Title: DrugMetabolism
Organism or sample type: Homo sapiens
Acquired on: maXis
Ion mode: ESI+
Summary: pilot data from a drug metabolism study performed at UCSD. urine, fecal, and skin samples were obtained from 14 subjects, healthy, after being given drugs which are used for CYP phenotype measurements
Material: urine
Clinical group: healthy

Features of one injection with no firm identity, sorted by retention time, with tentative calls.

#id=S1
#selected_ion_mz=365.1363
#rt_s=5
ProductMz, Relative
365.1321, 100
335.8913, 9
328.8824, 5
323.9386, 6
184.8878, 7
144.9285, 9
Ion formula C20H22NaO5+; adduct and structure open. This ion alone may not settle the call.

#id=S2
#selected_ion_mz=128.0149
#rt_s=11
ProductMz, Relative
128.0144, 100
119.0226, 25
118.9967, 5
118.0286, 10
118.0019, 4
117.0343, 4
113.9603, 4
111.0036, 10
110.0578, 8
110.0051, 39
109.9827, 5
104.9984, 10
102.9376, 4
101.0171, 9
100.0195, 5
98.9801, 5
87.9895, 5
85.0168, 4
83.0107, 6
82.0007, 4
Ion formula probably C5H6NOS+. A better scan would help confirm this.

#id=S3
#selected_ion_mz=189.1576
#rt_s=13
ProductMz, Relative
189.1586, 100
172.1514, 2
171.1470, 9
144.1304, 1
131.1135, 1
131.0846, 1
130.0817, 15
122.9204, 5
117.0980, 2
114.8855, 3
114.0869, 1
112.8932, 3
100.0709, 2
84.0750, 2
Ion formula probably C9H21N2O2+.

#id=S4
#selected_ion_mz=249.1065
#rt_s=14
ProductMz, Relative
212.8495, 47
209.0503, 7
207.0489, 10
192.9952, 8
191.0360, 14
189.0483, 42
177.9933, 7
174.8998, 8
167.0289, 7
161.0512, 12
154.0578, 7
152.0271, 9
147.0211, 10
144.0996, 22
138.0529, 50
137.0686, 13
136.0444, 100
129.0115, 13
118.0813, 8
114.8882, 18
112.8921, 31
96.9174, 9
Ion formula probably C8H14N6NaO2+. A better scan would help confirm this. Much of the strong signal is not assigned to this ion.

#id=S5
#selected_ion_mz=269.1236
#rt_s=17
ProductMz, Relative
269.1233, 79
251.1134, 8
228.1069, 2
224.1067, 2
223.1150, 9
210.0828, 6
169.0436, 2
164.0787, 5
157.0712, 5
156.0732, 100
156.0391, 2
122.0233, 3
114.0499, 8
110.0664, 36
Ion formula probably C11H17N4O4+. A better scan would help confirm this. Much of the strong signal is not assigned to this ion.

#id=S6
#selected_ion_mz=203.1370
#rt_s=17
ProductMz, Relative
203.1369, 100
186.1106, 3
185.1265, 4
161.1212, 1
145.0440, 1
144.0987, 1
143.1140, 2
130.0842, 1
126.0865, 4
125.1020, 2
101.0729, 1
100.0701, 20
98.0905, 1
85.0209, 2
Ion C9H19N2O3+, likely [M+H]+ of C9H18N2O3; structure open.

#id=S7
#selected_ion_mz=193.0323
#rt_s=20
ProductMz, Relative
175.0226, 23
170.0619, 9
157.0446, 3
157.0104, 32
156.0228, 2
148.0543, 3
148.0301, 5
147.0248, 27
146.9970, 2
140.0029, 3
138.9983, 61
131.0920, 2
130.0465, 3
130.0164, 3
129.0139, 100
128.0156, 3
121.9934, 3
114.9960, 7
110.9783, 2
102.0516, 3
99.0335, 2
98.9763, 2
Ion formula C6H9O7+; adduct and structure open. A better scan would help confirm this.

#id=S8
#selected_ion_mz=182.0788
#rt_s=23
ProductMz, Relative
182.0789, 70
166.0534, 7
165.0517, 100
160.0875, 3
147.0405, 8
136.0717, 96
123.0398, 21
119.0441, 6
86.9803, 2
Ion formula probably C7H13NNaO3+. A better scan would help confirm this. (p = 0.73).
Fragment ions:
  123.0398 C5H8NaO2+ loss of C2H5NO
  136.0717 C6H11NNaO+ loss of CH2O2
  165.0517 C7H10NaO3+ loss of NH3
  182.0789 C7H13NNaO3+ (precursor)

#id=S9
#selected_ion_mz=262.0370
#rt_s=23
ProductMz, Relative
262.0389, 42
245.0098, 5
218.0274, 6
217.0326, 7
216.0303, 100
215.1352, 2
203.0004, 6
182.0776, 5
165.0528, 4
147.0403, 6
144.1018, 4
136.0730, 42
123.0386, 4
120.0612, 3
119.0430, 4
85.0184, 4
[M+H]+ of C9H11NO6S, probably tyrosine O-sulfate, NC(Cc1ccc(OS(=O)(=O)O)cc1)C(=O)O. Likely class: Carboxylic acids and derivatives. (p = 0.72).
Ranked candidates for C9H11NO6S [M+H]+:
  tyrosine O-sulfate, NC(Cc1ccc(OS(=O)(=O)O)cc1)C(=O)O: 72%
  not listed: 28%
Fragment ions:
  203.0004 C7H7O5S+ loss of C2H5NO
  216.0303 C8H10NO4S+ loss of CH2O2
  245.0098 C9H9O6S+ loss of NH3
  262.0389 C9H12NO6S+ (precursor)

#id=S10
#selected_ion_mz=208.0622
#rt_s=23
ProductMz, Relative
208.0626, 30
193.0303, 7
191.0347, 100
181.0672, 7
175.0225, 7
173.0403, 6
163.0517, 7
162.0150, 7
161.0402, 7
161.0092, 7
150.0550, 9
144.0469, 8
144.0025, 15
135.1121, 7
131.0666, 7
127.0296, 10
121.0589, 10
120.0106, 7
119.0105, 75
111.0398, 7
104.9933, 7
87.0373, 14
Ion formula C7H14NO4S+; adduct and structure open. A better scan would help confirm this.

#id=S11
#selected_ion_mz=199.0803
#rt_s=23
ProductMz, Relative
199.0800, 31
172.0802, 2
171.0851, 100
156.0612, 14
Ion C7H11N4O3+, likely [M+H]+ of C7H10N4O3; structure open. A better scan would help confirm this. (p = 0.81).
Fragment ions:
  171.0851 C6H11N4O2+ loss of CO
  199.0800 C7H11N4O3+ (precursor)

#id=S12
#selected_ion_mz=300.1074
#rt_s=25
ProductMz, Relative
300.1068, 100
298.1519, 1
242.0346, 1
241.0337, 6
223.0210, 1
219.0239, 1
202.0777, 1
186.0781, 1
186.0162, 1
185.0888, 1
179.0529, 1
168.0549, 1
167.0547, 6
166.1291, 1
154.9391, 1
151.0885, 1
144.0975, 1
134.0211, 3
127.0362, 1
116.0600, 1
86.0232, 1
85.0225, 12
Ion formula probably C13H18NO7+. A better scan would help confirm this. (p = 0.75).
Fragment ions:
  167.0547 C5H11O6+ loss of C8H7NO
  179.0529 C6H11O6+ loss of C7H7NO
  223.0210 C10H7O6+ loss of C3H11NO
  241.0337 C10H9O7+ loss of C3H9N
  300.1068 C13H18NO7+ (precursor)

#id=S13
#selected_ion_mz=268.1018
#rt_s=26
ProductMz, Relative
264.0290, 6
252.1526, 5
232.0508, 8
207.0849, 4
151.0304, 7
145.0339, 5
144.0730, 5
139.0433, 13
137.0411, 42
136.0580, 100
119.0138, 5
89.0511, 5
[M+H]+ of C10H13N5O4, probably Adenosine, Nc1ncnc2c1ncn2C1OC(CO)C(O)C1O. A better scan would help confirm this. (p = 0.75).
Ranked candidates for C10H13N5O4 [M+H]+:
  Adenosine, Nc1ncnc2c1ncn2C1OC(CO)C(O)C1O: 75%
  not listed: 25%
Fragment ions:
  207.0849 C9H11N4O2+ loss of CH3NO2

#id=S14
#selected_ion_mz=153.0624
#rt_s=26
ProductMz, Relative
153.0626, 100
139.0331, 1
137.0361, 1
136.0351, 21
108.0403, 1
Ion formula probably C5H10N2NaO2+. A better scan would help confirm this. (p = 0.76).
Fragment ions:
  136.0351 C5H7NNaO2+ loss of NH3
  153.0626 C5H10N2NaO2+ (precursor)

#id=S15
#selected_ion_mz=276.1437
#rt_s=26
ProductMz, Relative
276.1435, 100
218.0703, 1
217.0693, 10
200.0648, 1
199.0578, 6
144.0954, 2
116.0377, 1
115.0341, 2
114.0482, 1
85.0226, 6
Ion formula probably C12H22NO6+. Likely class: Fatty Acyls. (p = 0.86).
Fragment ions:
  199.0578 C9H11O5+ loss of C3H11NO
  217.0693 C9H13O6+ loss of C3H9N
  276.1435 C12H22NO6+ (precursor)

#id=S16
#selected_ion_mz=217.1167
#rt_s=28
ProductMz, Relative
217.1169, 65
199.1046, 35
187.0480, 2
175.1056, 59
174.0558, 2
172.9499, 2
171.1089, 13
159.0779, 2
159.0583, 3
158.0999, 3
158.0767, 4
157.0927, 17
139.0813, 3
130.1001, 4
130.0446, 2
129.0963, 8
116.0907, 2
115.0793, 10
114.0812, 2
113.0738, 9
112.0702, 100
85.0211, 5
Ion formula C9H17N2O4+; adduct and structure open. A better scan would help confirm this.

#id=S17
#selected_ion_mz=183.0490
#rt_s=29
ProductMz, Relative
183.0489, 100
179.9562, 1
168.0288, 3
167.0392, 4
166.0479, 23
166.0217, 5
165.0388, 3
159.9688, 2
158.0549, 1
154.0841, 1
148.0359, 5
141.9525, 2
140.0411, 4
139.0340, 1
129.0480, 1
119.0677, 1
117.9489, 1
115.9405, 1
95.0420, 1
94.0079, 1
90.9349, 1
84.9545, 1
Ion C6H7N4O3+, likely [M+H]+ of C6H6N4O3; structure open. A better scan would help confirm this. (p = 0.90).
Ranked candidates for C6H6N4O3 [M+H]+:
  7-Methyluric acid, Cn1c(=O)[nH]c2[nH]c(=O)[nH]c(=O)c21: 34%
  3-methyl-4,9-dihydropurine-2,6,8-trione, CN1C(=O)NC(=O)C2=NC(=O)NC21: 10%
  5-methyl-3,7-dihydropurine-2,6,8-trione, CC12NC(=O)N=C1NC(=O)NC2=O: 5%
  9-Methyluric acid, Cn1c(=O)[nH]c2c(=O)[nH]c(=O)[nH]c21: 3%
  not listed: 48%
Fragment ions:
  165.0388 C6H5N4O2+ loss of H2O
  183.0489 C6H7N4O3+ (precursor)

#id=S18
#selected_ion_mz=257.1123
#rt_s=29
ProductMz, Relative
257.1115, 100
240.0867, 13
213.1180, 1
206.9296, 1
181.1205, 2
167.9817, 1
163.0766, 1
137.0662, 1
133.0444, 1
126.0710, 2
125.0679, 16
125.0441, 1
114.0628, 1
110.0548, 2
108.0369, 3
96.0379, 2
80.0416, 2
Ion formula probably C11H17N2O5+. A better scan would help confirm this.

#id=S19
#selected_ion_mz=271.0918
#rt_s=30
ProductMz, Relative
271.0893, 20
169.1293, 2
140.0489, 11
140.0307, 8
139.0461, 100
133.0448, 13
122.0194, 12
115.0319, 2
Ion C11H15N2O6+, likely [M+H]+ of C11H14N2O6; structure open. (p = 0.83).
Ranked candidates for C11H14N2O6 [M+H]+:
  1 Beta-ribofuranosylpyridin-4-one 3-carboxamide, NC(=O)c1cn(C2OC(CO)C(O)C2O)ccc1=O: 14%
  NC(=O)c1cccn(C2OC(CO)C(O)C2O)c1=O: 6%
  not listed: 80%

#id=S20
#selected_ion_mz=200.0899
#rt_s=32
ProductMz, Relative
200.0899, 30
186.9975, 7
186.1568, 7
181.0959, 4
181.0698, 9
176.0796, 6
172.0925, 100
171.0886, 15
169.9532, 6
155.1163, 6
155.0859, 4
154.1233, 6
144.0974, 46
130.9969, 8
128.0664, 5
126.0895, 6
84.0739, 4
Ion formula C9H14NO4+; adduct and structure open. A better scan would help confirm this.

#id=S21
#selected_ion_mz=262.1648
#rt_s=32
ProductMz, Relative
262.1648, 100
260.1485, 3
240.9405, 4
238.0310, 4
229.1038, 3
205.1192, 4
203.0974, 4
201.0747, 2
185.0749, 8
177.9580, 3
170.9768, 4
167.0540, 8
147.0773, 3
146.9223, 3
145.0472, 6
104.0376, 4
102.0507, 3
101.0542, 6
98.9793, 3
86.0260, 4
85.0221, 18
Ion formula C12H24NO5+; adduct and structure open. A better scan would help confirm this.

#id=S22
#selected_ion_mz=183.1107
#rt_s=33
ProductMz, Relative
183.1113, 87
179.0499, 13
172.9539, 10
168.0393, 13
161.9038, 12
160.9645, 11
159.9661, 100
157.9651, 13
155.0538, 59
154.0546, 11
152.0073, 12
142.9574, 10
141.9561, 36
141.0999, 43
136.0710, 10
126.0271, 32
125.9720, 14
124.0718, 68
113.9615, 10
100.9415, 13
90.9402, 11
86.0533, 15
Ion formula C9H15N2O2+; adduct and structure open. A better scan would help confirm this.
